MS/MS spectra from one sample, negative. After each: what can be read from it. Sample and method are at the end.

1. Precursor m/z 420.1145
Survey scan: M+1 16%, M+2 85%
abundant	78.918 [Br-]
less abundant	131.017, 174.170, 252.846, 254.918, 340.189 [C17H22N7O- (loss of HBr)]
Interpretation: Best ion formula, uncertain: C17H23BrN7O-. This scan alone may not settle the call. Observed at 73 s. Collision energy 57.

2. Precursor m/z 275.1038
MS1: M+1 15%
abundant	275.104 [precursor]
less abundant	124.027, 231.113 [C13H15N2O2- (loss of CO2)]
low abundance	66.006, 148.161, 161.138, 215.083 [C12H11N2O2- (loss of C2H4O2)]
Interpretation: Best ion formula, uncertain: C14H15N2O4-. This scan alone may not settle the call. Observed at 61 s. Collision energy 57.

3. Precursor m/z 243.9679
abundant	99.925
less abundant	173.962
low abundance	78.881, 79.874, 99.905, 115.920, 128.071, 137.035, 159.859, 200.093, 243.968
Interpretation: Likely inorganic or metal-containing ion. Observed at 60 s. Collision energy 57.

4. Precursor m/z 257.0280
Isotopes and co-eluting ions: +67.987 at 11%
abundant	117.018 [C4H5O4- (loss of C6H4O4)]
less abundant	73.029 [C3H5O2- (loss of C7H4O6)]
low abundance	99.008 [C4H3O3- (loss of C6H6O5)], 125.023 [C6H5O3- (loss of C4H4O5)], 213.124, 257.028 [precursor]
Interpretation: Best ion formula, uncertain: C10H9O8-. This scan alone may not settle the call. Observed at 63 s. Collision energy 57.

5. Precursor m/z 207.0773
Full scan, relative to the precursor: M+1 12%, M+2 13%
abundant	80.964, 164.071 [C9H10NO2- (loss of HNCO)]
less abundant	79.956, 147.044 [C9H7O2- (*C(Cc1ccccc1)C(=O)O)], 162.925
low abundance	72.008 [C2H2NO2- (loss of C8H9NO)], 78.918, 80.916, 116.996, 185.820, 191.040
Interpretation: Likely N-carbamoylphenylalanine, NC(=O)NC(Cc1ccccc1)C(=O)O (C10H12N2O3, [M-H]-). Likely class: Carboxylic acids and derivatives. Observed at 71 s. Collision energy 57.
Candidates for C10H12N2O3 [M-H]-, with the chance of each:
N-carbamoylphenylalanine, NC(=O)NC(Cc1ccccc1)C(=O)O: 76%
none of these: 24%

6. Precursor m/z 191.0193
abundant	87.008 [C3H3O3- (loss of C3H4O4)], 102.948, 111.008 [C5H3O3- (loss of CH4O4)]
less abundant	85.029 [C4H5O2- (loss of C2H2O5)], 87.924, 146.938, 191.019 [precursor]
low abundance	51.990, 57.034 [C3H5O- (loss of C3H2O6)], 103.919, 115.939, 127.017, 129.019 [C5H5O4- (loss of CH2O3)], 130.999 [C4H3O5- (*C(O)(CC(=O)O)C(=O)O)], 170.986
Interpretation: Likely Citric acid, O=C(O)CC(O)(CC(=O)O)C(=O)O (C6H8O7, [M-H]-). Likely class: Carboxylic acids and derivatives. The spectrum may be mixed. Observed at 73 s. Collision energy 57.
Candidates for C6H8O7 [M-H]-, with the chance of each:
Citric acid, O=C(O)CC(O)(CC(=O)O)C(=O)O: 87%
none of these: 13%

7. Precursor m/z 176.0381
abundant	98.024 [C4H4NO2- (loss of C2H6OS)], 128.035 [C5H6NO3- (loss of CH4S)], 176.038 [precursor]
less abundant	84.044 [C4H6NO- (loss of C2H4O2S)]
low abundance	70.029 [C3H4NO- (loss of C3H6O2S)]
Interpretation: Likely N-formyl-l-methionine, CSCCC(NC=O)C(=O)O (C6H11NO3S, [M-H]-). Likely class: Carboxylic acids and derivatives. Observed at 62 s. Collision energy 57.
Candidates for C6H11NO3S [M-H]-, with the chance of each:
N-formyl-l-methionine, CSCCC(NC=O)C(=O)O: 74%
none of these: 26%

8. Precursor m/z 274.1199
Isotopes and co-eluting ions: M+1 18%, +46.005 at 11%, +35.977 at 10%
abundant	274.120 [precursor]
less abundant	111.019 [C4H3N2O2- (loss of C10H13NO)], 124.027, 203.082 [C11H11N2O2- (loss of C3H5NO)], 215.082 [C12H11N2O2- (loss of C2H5NO)]
low abundance	73.998, 231.114 [C13H15N2O2- (loss of HNCO)]
Interpretation: [M-H]- of C14H17N3O3; probably Cyclo(S-Phe-S-Gln), NC(=O)CCC1NC(=O)C(Cc2ccccc2)NC1=O or a near isomer. Likely class: Carboxylic acids and derivatives. Observed at 68 s. Collision energy 57.
Candidates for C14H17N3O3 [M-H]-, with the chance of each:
Cyclo(S-Phe-S-Gln), NC(=O)CCC1NC(=O)C(Cc2ccccc2)NC1=O: 71%
none of these: 29%

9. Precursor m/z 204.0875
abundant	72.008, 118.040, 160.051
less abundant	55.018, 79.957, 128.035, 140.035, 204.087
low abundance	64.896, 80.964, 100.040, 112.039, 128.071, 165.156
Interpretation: The ion is C8H14NO5-. The spectrum may be mixed. Observed at 72 s. Collision energy 57.

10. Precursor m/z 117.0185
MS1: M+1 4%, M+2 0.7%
abundant	73.029 [C3H5O2- (loss of CO2)]
less abundant	117.019 [precursor]
low abundance	99.008 [C4H3O3- (loss of H2O)]
Interpretation: Likely Succinic acid, O=C(O)CCC(=O)O (C4H6O4, [M-H]-). Observed at 65 s. Collision energy 57.
Candidates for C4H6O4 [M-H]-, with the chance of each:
Succinic acid, O=C(O)CCC(=O)O: 72%
none of these: 28%

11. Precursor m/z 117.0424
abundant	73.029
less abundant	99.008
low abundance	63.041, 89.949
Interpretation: Best ion formula, uncertain: C2H5N4O2-. This scan alone may not settle the call. The spectrum may be mixed. Observed at 67 s. Collision energy 57.
Candidates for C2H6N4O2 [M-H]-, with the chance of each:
Biurea, NC(=O)NNC(N)=O: 18%
none of these: 82%

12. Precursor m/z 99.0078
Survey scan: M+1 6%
abundant	99.008 [precursor]
less abundant	55.018 [C3H3O- (loss of CO2)], 71.013 [C3H3O2- (loss of CO)]
low abundance	79.988
Interpretation: C4H3O3-; most likely C4H4O3 as [M-H]-. No structure assigned. Observed at 58 s. Collision energy 57.
Candidates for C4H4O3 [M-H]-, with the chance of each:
Succinic anhydride, O=C1CCC(=O)O1: 41%
3-acetyloxiran-2-one, CC(=O)C1OC1=O: 6%
dihydroxyfuran, Oc1ccoc1O: 5%
none of these: 48%

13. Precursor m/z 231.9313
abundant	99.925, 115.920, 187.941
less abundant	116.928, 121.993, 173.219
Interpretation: Likely inorganic or metal-containing ion. Observed at 64 s. Collision energy 57.

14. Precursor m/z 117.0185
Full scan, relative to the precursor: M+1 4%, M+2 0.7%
abundant	73.029 [C3H5O2- (loss of CO2)]
less abundant	117.018 [precursor]
low abundance	56.927, 87.883, 99.008 [C4H3O3- (loss of H2O)], 99.925
Interpretation: Likely Succinic acid, O=C(O)CCC(=O)O (C4H6O4, [M-H]-). Observed at 69 s. Collision energy 57.
Candidates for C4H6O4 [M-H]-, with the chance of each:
Succinic acid, O=C(O)CCC(=O)O: 72%
none of these: 28%

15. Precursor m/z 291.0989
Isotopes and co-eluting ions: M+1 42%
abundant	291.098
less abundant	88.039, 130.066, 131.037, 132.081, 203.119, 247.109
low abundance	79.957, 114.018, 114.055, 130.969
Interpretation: Losses from the precursor: CO2 to 247.109. Observed at 70 s. Collision energy 57.

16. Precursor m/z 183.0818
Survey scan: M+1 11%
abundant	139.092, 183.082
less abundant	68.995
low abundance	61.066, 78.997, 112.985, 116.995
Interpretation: Losses from the precursor: CO2 to 139.092. Observed at 58 s. Collision energy 57.

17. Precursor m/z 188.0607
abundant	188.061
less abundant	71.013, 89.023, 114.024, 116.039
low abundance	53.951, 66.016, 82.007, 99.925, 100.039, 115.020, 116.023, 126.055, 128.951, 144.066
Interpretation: Unassigned. Observed at 60 s. Collision energy 57.

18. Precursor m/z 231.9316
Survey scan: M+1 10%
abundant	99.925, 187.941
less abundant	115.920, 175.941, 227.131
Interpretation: Likely inorganic or metal-containing ion. Observed at 74 s. Collision energy 57.

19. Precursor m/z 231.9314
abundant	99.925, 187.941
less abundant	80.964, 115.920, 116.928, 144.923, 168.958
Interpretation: Likely inorganic or metal-containing ion. Observed at 69 s. Collision energy 57.

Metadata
Mass spectrometer: Thermo Q Exactive HF hybrid Orbitrap
Run type: medium control
Dose: 20 µM
Material: bacterial growth medium
Medium: Brain Heart Infusion
Treatment: Chlorpromazinehydrochloride
Run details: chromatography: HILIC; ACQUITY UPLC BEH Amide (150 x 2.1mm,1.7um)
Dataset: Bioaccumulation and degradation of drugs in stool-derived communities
